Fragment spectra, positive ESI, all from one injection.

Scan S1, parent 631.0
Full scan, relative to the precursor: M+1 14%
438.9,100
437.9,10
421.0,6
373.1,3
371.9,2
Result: Reads as inorganic or metal-containing ion. A better scan would help confirm this. RT 631 s. CE 35.

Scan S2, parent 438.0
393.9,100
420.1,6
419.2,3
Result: Reads as inorganic or metal-containing ion. RT 629 s. CE 35.

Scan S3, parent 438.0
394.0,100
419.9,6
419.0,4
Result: Reads as inorganic or metal-containing ion. A better scan would help confirm this. RT 632 s. CE 35.

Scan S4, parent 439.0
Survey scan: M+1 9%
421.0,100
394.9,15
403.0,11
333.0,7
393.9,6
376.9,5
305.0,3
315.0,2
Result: Reads as inorganic or metal-containing ion. RT 627 s. CE 35.

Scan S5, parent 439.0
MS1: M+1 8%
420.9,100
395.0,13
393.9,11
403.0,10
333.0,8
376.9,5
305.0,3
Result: Reads as inorganic or metal-containing ion. A better scan would help confirm this. RT 632 s. CE 35.

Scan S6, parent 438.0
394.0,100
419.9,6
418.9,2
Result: Reads as inorganic or metal-containing ion. RT 627 s. CE 35.

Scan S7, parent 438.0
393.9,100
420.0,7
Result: Reads as inorganic or metal-containing ion. RT 633 s. CE 35.

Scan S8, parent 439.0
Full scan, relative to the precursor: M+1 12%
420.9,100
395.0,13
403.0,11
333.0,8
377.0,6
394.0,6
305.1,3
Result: Reads as inorganic or metal-containing ion. A better scan would help confirm this. RT 630 s. CE 35.

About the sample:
Listed for the study as a whole: Allium tuberosum, Allium fistulosum x Allium tuberosum, Allium fistulosum, blank sample
Instrument: LTQ-FT (Thermo Fisher Scientific)
Sample: tissue: leaf; cultivar: Nakamidori; organism: Allium fistulosum x Allium tuberosum
Study: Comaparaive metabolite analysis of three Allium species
